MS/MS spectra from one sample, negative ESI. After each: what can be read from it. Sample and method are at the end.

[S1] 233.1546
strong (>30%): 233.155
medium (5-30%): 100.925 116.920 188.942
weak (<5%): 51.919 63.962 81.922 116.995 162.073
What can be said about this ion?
Ion formula probably C15H21O2-. A better scan would help confirm this. tR 0.4 min. Energy setting: 57.

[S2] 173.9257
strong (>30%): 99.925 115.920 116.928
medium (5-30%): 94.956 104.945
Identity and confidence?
Reads as metal adduct ion. (p = 0.86). tR 0.4 min. Energy setting: 57.

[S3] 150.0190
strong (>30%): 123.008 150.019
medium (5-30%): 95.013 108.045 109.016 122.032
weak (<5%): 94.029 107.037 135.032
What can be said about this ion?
Ion formula probably C7H4NO3-. (p = 0.52). tR 0.4 min. Energy setting: 57.
Annotated peaks: 95.013 = C5H3O2- (loss of C2HNO) | 150.019 = precursor
Candidates for C7H5NO3 [M-H]-, with the chance of each: N-(3,6-dioxocyclohexa-1,4-dien-1-yl)formamide, O=CNC1=CC(=O)C=CC1=O 7% | 1,3-benzoxazole-4,7-diol, Oc1ccc(O)c2ocnc12 6% | O=CNC1=CC(=O)C(=O)C=C1 (in silico) 5% | 1,3-benzoxazole-6,7-diol, Oc1ccc2ncoc2c1O 3% | something else 79%

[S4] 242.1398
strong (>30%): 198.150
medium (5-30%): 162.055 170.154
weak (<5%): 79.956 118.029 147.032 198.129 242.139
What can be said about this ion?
Ion formula probably C12H20NO4-. (p = 0.56). tR 0.4 min. Energy setting: 57.
Annotated peaks: 162.055 = C9H8NO2- (loss of C3H12O2) | 170.154 = C10H20NO- (loss of C2O3) | 198.150 = C11H20NO2- (loss of CO2) | 242.139 = precursor

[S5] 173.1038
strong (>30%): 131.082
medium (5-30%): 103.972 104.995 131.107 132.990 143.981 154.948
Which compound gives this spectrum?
[M-H]- of C6H14N4O2; best candidate, uncertain: Arginine, NC(N)=NCCCC(N)C(=O)O. (p = 0.64). tR 0.4 min. Energy setting: 57.
Annotated peaks: 131.082 = C5H11N2O2- (loss of CH2N2)
Candidates for C6H14N4O2 [M-H]-, with the chance of each: Arginine, NC(N)=NCCCC(N)C(=O)O 64% | something else 36%

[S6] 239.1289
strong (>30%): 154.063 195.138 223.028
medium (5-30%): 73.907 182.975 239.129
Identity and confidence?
Ion C13H19O4-, likely [M-H]- of C13H20O4; structure open. A better scan would help confirm this. (p = 0.92). tR 0.4 min. Energy setting: 57.
Annotated peaks: 195.138 = C12H19O2- (loss of CO2) | 239.129 = precursor
Candidates for C13H20O4 [M-H]-, with the chance of each: CC(C)CC(=O)C1=C(O)C(CC(C)C)OC1=O 18% | something else 82%

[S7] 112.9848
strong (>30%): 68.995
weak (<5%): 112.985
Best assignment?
Likely Trifluoroacetic acid, O=C(O)C(F)(F)F (C2HF3O2, [M-H]-). A better scan would help confirm this. (p = 0.77). tR 0.4 min. Energy setting: 57.
Annotated peaks: 68.995 = CF3- (loss of CO2) | 112.985 = precursor
Candidates for C2HF3O2 [M-H]-, with the chance of each: Trifluoroacetic acid, O=C(O)C(F)(F)F 77% | something else 23%

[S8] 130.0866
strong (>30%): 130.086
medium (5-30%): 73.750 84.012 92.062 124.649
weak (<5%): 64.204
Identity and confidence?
Ion formula probably C6H12NO2-. A better scan would help confirm this. tR 0.4 min. Energy setting: 57.

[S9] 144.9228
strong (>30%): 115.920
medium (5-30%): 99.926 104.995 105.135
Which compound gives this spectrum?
Reads as inorganic or metal-containing ion. (p = 0.80) The spectrum may be mixed. tR 0.4 min. Energy setting: 57.

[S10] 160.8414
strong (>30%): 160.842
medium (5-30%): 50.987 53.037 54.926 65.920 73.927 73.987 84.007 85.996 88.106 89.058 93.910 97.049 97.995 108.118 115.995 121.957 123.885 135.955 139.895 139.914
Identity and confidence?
Reads as inorganic or metal-containing ion. A better scan would help confirm this. (p = 0.78). tR 0.4 min. Energy setting: 57.

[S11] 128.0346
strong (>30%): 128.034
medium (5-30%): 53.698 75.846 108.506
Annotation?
The ion is C5H6NO3-. A better scan would help confirm this. tR 0.4 min. Energy setting: 57.

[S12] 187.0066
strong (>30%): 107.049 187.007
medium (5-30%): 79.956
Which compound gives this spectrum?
Likely p-Cresol sulfate, Cc1ccc(OS(=O)(=O)O)cc1 (C7H8O4S, [M-H]-). (p = 0.73). tR 0.4 min. Energy setting: 57.
Annotated peaks: 107.049 = C7H7O- (loss of SO3) | 187.007 = precursor
Candidates for C7H8O4S [M-H]-, with the chance of each: p-Cresol sulfate, Cc1ccc(OS(=O)(=O)O)cc1 73% | o-cresol sulfate, Cc1ccccc1OS(=O)(=O)O 5% | something else 22%

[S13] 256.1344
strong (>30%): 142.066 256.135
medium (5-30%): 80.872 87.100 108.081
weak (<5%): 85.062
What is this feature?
Ion C16H18NO2-, likely [M-H]- of C16H19NO2; structure open. (p = 0.72). tR 0.4 min. Energy setting: 57.
Annotated peaks: 108.081 = C7H10N- | 142.066 = C10H8N- | 256.135 = precursor

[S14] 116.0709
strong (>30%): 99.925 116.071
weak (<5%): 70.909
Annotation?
The ion is C5H10NO2-. A better scan would help confirm this. The spectrum may be mixed. tR 0.4 min. Energy setting: 57.

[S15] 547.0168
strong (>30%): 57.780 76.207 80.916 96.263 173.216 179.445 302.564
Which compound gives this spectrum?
Ion formula probably C20H19O14S2-. Another ion of the same compound would help confirm this. Much of the strong signal is not assigned to this ion. tR 0.4 min. Energy setting: 57.

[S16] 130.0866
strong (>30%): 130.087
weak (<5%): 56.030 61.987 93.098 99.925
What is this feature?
Ion formula probably C6H12NO2-. tR 0.3 min. Energy setting: 57.

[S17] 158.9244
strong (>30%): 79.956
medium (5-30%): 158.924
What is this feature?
Likely (sulfodisulfanyl)methane, CSSS(=O)(=O)O (CH4O3S3, [M-H]-). (p = 0.78). tR 0.4 min. Energy setting: 57.
Candidates for CH4O3S3 [M-H]-, with the chance of each: (sulfodisulfanyl)methane, CSSS(=O)(=O)O 78% | something else 22%

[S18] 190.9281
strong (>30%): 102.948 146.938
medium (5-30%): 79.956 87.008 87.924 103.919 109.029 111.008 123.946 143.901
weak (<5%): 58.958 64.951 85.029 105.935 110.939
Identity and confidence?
Reads as inorganic or metal-containing ion. (p = 0.80). tR 0.4 min. Energy setting: 57.

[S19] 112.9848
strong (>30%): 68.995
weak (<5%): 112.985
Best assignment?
Likely Trifluoroacetic acid, O=C(O)C(F)(F)F (C2HF3O2, [M-H]-). A better scan would help confirm this. (p = 0.78). tR 0.3 min. Energy setting: 57.
Annotated peaks: 68.995 = CF3- (loss of CO2) | 112.985 = precursor
Candidates for C2HF3O2 [M-H]-, with the chance of each: Trifluoroacetic acid, O=C(O)C(F)(F)F 78% | something else 22%

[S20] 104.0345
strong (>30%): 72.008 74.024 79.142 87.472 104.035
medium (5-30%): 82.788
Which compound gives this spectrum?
[M-H]- of C3H7NO3; best candidate, uncertain: SERINE, NC(CO)C(=O)O. A better scan would help confirm this. (p = 0.69). tR 0.4 min. Energy setting: 57.
Annotated peaks: 72.008 = C2H2NO2- (loss of CH4O) | 74.024 = C2H4NO2- (loss of CH2O) | 104.035 = precursor
Candidates for C3H7NO3 [M-H]-, with the chance of each: SERINE, NC(CO)C(=O)O 69% | 2,3-dihydroxypropanamide, NC(=O)C(O)CO 8% | something else 23%

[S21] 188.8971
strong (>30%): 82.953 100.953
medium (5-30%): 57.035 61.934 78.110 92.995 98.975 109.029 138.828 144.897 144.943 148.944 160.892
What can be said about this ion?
Reads as inorganic or metal-containing ion. (p = 0.80) The spectrum may be mixed. tR 0.3 min. Energy setting: 57.

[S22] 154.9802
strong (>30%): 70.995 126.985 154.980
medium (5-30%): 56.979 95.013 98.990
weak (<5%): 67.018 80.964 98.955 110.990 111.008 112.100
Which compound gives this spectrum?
Ion C6H3O3S-, likely [M-H]- of C6H4O3S; structure open. (p = 0.76). tR 0.4 min. Energy setting: 57.
Annotated peaks: 56.979 = C2HS- (loss of C4H2O3) | 67.018 = C4H3O- (loss of C2O2S) | 70.995 = C3H3S- (loss of C3O3) | 95.013 = C5H3O2- (loss of COS) | 98.990 = C4H3OS- (loss of C2O2) | 110.990 = C5H3OS- (loss of CO2) | 111.008 = C5H3O3- (loss of CS) | 126.985 = C5H3O2S- (loss of CO) | 154.980 = precursor
Candidates for C6H4O3S [M-H]-, with the chance of each: 2-hydroxy-6-sulfanylcyclohexa-2,5-diene-1,4-dione, O=C1C=C(O)C(=O)C(S)=C1 19% | 2-hydroxy-3-sulfanylcyclohexa-2,5-diene-1,4-dione, O=C1C=CC(=O)C(S)=C1O 19% | thieno[3,2-b]furan-2,5-diol, Oc1cc2sc(O)cc2o1 4% | something else 58%

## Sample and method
Acquired on: Thermo Q Exactive HF hybrid Orbitrap
Study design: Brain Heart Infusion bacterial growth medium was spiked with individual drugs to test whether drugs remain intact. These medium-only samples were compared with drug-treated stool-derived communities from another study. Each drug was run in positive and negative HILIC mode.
Material: bacterial growth medium
Run type: medium control
Dose: 20 µM
Medium: Brain Heart Infusion
This injection: sample source: bacterial growth media
Dataset: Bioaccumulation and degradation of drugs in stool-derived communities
